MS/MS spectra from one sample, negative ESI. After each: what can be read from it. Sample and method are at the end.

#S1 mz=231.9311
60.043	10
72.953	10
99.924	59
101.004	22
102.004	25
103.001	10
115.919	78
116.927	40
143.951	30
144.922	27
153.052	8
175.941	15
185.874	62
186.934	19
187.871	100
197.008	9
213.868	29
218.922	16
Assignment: Reads as inorganic or metal-containing ion. Retention time: 20.2 min. CE 30.

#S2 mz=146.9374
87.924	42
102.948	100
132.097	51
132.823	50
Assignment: Reads as inorganic or metal-containing ion. Retention time: 19.5 min. CE 30.

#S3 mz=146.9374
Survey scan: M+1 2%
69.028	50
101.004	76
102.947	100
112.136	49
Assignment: Reads as inorganic or metal-containing ion. A better scan would help confirm this. Retention time: 19.9 min. CE 30.

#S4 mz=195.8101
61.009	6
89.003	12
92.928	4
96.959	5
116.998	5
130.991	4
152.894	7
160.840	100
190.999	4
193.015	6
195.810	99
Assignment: Reads as inorganic or metal-containing ion. The spectrum may be mixed. Retention time: 20.1 min. CE 30.

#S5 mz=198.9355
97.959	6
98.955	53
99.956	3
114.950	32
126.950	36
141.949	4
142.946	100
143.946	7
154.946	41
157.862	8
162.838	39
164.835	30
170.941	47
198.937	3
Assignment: Reads as inorganic or metal-containing ion. Retention time: 20.2 min. CE 30.

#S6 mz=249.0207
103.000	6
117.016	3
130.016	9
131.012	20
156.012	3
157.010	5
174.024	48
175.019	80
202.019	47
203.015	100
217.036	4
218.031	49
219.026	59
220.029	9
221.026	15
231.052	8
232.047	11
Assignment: Mass differences fit CH2O2 to 203.015, C2H2O3 to 175.019. Retention time: 18.9 min. CE 30.

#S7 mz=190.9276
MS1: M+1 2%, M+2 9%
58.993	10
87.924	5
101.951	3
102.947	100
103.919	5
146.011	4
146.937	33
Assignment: Reads as inorganic or metal-containing ion. Retention time: 19.8 min. CE 30.

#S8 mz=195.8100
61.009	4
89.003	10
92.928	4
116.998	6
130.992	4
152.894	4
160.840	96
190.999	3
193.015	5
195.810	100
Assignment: Reads as inorganic or metal-containing ion. The spectrum may be mixed. Retention time: 20.5 min. CE 30.

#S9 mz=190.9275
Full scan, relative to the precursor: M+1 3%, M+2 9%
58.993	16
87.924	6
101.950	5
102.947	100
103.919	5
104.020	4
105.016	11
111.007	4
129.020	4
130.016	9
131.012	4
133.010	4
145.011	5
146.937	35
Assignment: Reads as inorganic or metal-containing ion. Retention time: 18.9 min. CE 30.

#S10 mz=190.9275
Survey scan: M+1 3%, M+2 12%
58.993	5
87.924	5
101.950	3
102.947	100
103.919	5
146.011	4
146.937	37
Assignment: Reads as inorganic or metal-containing ion. Retention time: 20.2 min. CE 30.

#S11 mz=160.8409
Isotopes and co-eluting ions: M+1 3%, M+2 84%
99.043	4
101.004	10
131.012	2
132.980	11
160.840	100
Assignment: Reads as inorganic or metal-containing ion. A better scan would help confirm this. Retention time: 19.4 min. CE 30.

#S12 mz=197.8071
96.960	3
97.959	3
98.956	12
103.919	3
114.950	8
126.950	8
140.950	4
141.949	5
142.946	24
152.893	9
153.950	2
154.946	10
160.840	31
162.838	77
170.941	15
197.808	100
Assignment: Reads as inorganic or metal-containing ion. Retention time: 20.1 min. CE 30.

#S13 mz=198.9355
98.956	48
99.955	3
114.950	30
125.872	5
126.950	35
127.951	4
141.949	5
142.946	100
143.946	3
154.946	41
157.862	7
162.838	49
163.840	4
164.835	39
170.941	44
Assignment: Reads as inorganic or metal-containing ion. Retention time: 20.5 min. CE 30.

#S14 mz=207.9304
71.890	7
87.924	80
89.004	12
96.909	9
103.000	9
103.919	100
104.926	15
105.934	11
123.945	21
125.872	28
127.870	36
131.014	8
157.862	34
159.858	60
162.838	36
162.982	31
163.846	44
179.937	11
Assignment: Reads as inorganic or metal-containing ion. Retention time: 20.5 min. CE 30.

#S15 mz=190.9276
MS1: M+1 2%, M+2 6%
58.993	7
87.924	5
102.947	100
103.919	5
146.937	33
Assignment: Reads as inorganic or metal-containing ion. Retention time: 19.5 min. CE 30.

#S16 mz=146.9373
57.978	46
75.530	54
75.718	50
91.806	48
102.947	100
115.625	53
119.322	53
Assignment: Reads as inorganic or metal-containing ion. A better scan would help confirm this. Retention time: 18.8 min. CE 30.

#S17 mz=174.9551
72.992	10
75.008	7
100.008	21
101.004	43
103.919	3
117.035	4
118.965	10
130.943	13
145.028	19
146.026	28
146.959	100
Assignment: Mass differences fit CO to 146.959. Retention time: 20.5 min. CE 30.

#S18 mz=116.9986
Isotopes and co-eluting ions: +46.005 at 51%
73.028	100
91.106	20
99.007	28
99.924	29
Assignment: Reads as inorganic or metal-containing ion. A better scan would help confirm this. Retention time: 18.9 min. CE 30.

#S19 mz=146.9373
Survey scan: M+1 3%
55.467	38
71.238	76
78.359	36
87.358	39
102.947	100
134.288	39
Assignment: Reads as inorganic or metal-containing ion. A better scan would help confirm this. Retention time: 20.1 min. CE 30.

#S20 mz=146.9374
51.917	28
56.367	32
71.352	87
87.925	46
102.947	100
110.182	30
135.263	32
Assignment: Reads as inorganic or metal-containing ion. Retention time: 19.7 min. CE 30.

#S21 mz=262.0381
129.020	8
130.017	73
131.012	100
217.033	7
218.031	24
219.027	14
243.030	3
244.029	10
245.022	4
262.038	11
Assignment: Reads as metal adduct ion. Retention time: 18.8 min. CE 30.

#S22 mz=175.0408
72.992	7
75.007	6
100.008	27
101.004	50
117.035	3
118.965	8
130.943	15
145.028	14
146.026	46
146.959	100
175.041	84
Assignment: Mass differences fit CH2O to 145.028, C2H5NO2 to 100.008. Retention time: 20.5 min. CE 30.

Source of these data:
Organism or sample type: Homo sapiens
MS platform: Agilent 6545 QTOF
Preparation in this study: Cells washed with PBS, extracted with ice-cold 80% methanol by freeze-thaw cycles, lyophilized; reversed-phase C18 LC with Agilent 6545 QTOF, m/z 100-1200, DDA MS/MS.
Sample metadata: strain: MDA-MB-231; material: breast cancer cells; extract: 80% methanol; genotype: KDM2B knockdown (shKDM2B); chromatography: Reversed phase; Agilent InfityLab Poroshell 120 SB-C18 (100 x 2.1mm, 2.7um)
Study: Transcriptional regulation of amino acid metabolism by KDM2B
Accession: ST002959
